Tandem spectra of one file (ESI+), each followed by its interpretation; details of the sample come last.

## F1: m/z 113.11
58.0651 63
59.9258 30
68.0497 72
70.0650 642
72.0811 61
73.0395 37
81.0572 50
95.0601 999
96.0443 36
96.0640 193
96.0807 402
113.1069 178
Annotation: No confident formula. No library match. RT = 308 s

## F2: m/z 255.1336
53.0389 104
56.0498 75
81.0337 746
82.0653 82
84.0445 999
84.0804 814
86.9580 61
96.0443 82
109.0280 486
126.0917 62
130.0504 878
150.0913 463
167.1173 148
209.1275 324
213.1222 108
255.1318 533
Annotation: Small ions: 150.0913 C9H12NO+, 126.0917 C7H12NO+, 109.0280 C6H5O2+, 96.0443 C5H6NO+, 84.0804 C5H10N+, 84.0445 C4H6NO+, 82.0653 C5H8N+, 81.0337 C5H5O+, 56.0498 C3H6N+, 53.0389 C4H5+. Possible markers: 84.0804 (lysine or pipecolate immonium), 84.0445 (glutamate or glutamine fragment). No confident formula. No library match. RT = 309 s

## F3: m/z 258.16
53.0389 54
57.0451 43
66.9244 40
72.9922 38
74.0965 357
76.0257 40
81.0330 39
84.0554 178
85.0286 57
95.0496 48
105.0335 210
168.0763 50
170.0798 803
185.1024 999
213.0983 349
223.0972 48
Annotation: Small ions: 84.0554 C3H6N3+, 74.0965 C4H12N+, 53.0389 C4H5+. No confident formula. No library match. RT = 309 s

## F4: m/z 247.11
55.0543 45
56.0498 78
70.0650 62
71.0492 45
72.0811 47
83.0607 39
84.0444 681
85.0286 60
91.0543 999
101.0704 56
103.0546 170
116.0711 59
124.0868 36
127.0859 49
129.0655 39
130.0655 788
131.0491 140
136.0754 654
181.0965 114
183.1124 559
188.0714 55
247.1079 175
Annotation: Small ions: 130.0655 C9H8N+, 103.0546 C8H7+, 91.0543 C7H7+, 85.0286 C4H5O2+, 84.0444 C4H6NO+, 70.0650 C4H8N+, 56.0498 C3H6N+. Possible markers: 130.0655 (indole methylene), 91.0543 (benzyl or tropylium), 84.0444 (glutamate or glutamine fragment). No confident formula. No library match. RT = 309 s

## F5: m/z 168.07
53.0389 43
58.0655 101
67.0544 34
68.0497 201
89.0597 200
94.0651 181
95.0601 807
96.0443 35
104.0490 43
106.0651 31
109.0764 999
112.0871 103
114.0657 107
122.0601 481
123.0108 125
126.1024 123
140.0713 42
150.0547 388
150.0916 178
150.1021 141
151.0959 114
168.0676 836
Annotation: Small ions: 109.0764 C6H9N2+, 95.0601 C5H7N2+, 94.0651 C6H8N+, 89.0597 C4H9O2+, 58.0655 C3H8N+. Possible markers: 89.0597 (polyethylene glycol unit). No confident formula. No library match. RT = 309 s

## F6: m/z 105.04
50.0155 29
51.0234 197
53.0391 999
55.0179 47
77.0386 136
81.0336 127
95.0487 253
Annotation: No confident formula. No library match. RT = 310 s

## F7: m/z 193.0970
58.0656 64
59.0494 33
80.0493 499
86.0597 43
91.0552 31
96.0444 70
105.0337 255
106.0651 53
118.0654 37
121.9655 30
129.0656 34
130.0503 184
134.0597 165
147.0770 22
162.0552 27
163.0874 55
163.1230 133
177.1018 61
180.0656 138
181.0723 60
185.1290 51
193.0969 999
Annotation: Small ions: 134.0597 C8H8NO+, 118.0654 C8H8N+, 106.0651 C7H8N+, 96.0444 C5H6NO+, 86.0597 C4H8NO+, 80.0493 C5H6N+, 59.0494 C3H7O+. No confident formula. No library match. RT = 311 s

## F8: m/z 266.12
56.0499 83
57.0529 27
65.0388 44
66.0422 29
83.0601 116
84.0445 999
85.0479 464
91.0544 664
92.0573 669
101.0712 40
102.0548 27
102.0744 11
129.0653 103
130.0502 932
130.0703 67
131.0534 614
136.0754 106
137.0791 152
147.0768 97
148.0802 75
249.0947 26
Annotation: Small ions: 136.0754 C8H10NO+, 91.0544 C7H7+, 84.0445 C4H6NO+, 56.0499 C3H6N+. Possible markers: 91.0544 (benzyl or tropylium), 84.0445 (glutamate or glutamine fragment). No confident formula. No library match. RT = 312 s

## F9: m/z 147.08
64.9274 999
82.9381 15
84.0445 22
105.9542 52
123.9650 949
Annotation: Reads as inorganic or metal-containing ion. RT = 312 s

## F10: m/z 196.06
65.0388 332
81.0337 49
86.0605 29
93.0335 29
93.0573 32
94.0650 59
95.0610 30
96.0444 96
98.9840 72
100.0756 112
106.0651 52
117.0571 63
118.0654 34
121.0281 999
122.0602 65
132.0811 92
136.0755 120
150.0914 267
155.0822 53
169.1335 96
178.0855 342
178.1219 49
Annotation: Small ions: 136.0755 C8H10NO+, 122.0602 C7H8NO+, 121.0281 C7H5O2+, 106.0651 C7H8N+, 96.0444 C5H6NO+, 94.0650 C6H8N+, 65.0388 C5H5+. No confident formula. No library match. RT = 312 s

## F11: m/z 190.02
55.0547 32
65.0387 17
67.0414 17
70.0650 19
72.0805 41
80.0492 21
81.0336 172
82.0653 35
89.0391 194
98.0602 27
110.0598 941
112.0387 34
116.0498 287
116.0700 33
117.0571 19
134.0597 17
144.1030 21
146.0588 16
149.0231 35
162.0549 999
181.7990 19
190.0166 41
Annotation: Small ions: 116.0498 C8H6N+. No confident formula. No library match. RT = 312 s

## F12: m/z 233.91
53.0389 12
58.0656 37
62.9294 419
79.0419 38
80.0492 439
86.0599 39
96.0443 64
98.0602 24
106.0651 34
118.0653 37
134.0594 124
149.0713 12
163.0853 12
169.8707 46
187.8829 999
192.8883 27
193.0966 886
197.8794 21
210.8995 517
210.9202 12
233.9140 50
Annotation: Reads as inorganic or metal-containing ion. This scan alone may not settle the call. RT = 314 s

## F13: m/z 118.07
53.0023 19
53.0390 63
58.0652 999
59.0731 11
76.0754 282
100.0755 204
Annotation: Small ions: 58.0652 C3H8N+. No confident formula. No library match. RT = 314 s

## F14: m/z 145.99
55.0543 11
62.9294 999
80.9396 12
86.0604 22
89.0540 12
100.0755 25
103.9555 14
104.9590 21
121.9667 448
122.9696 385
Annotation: Reads as inorganic or metal-containing ion. RT = 315 s

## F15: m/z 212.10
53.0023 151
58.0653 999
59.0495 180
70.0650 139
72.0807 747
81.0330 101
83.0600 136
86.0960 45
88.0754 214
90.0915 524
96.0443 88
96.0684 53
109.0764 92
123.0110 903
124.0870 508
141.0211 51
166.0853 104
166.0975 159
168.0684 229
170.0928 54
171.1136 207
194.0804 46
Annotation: Small ions: 170.0928 C7H12N3O2+, 90.0915 C4H12NO+, 88.0754 C4H10NO+, 83.0600 C4H7N2+, 72.0807 C4H10N+, 70.0650 C4H8N+, 59.0495 C3H7O+, 58.0653 C3H8N+. No confident formula. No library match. RT = 317 s

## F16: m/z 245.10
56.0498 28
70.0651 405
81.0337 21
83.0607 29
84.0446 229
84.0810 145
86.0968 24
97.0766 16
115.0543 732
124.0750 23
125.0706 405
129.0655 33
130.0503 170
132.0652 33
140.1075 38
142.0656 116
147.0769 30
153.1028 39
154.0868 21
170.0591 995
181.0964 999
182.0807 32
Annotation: Small ions: 125.0706 C6H9N2O+, 115.0543 C9H7+, 84.0810 C5H10N+, 84.0446 C4H6NO+, 70.0651 C4H8N+. Possible markers: 84.0446 (glutamate or glutamine fragment), 70.0651 (proline immonium). No confident formula. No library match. RT = 317 s

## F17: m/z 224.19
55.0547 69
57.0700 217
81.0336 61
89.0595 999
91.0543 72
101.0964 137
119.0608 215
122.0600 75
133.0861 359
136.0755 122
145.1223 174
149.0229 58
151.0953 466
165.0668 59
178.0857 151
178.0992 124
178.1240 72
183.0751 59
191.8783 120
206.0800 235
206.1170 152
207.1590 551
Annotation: No confident formula. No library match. RT = 318 s

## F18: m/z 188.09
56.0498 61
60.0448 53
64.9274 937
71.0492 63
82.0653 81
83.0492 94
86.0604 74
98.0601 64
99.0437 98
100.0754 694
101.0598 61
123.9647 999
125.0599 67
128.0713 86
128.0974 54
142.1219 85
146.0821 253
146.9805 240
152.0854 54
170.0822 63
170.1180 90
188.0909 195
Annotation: Small ions: 125.0599 C7H9O2+, 101.0598 C5H9O2+, 100.0754 C5H10NO+, 99.0437 C5H7O2+, 98.0601 C5H8NO+, 83.0492 C5H7O+, 82.0653 C5H8N+, 71.0492 C4H7O+, 60.0448 C2H6NO+. No confident formula. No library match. RT = 318 s

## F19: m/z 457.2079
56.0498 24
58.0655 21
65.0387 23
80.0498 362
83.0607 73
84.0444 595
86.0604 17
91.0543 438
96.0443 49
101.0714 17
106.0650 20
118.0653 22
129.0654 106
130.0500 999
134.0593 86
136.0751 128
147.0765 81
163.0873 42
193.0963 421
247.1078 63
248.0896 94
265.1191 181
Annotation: Small ions: 147.0765 C5H11N2O3+, 130.0500 C5H8NO3+, 91.0543 C7H7+, 84.0444 C4H6NO+, 83.0607 C4H7N2+, 80.0498 C5H6N+. Possible markers: 91.0543 (benzyl or tropylium), 84.0444 (glutamate or glutamine fragment). No confident formula. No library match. RT = 319 s

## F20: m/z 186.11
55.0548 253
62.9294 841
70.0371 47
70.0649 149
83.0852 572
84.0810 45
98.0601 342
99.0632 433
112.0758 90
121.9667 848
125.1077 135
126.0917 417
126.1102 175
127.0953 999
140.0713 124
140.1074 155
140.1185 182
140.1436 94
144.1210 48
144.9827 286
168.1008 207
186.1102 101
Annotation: Small ions: 140.1185 C7H14N3+, 112.0758 C6H10NO+. No confident formula. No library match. RT = 319 s

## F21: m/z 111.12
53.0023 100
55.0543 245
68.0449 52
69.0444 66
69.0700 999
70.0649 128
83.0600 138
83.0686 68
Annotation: No confident formula. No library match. RT = 320 s

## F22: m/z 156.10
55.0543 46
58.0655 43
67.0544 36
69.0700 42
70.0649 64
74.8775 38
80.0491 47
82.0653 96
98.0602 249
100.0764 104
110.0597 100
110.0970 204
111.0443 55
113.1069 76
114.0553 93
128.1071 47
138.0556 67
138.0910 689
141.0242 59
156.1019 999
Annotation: Small ions: 138.0910 C8H12NO+, 128.1071 C7H14NO+, 110.0597 C6H8NO+, 98.0602 C5H8NO+, 82.0653 C5H8N+, 80.0491 C5H6N+, 70.0649 C4H8N+, 69.0700 C5H9+, 58.0655 C3H8N+, 55.0543 C4H7+. No confident formula. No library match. RT = 322 s

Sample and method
Sample origin: Homo sapiens
MS platform: Q Exactive
Preparation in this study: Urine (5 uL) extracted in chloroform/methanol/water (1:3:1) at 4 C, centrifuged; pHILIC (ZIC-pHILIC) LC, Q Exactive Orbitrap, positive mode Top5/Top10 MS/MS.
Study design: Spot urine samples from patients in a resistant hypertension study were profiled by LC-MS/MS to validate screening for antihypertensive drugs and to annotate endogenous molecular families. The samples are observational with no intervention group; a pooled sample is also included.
Extract: chloroform/methanol/water (1:3:1)
Clinical group: resistant hypertension patients
Smoking: ExSmoker
Material: urine
Method: pHILIC, Q Exactive, positive mode MS/MS
Data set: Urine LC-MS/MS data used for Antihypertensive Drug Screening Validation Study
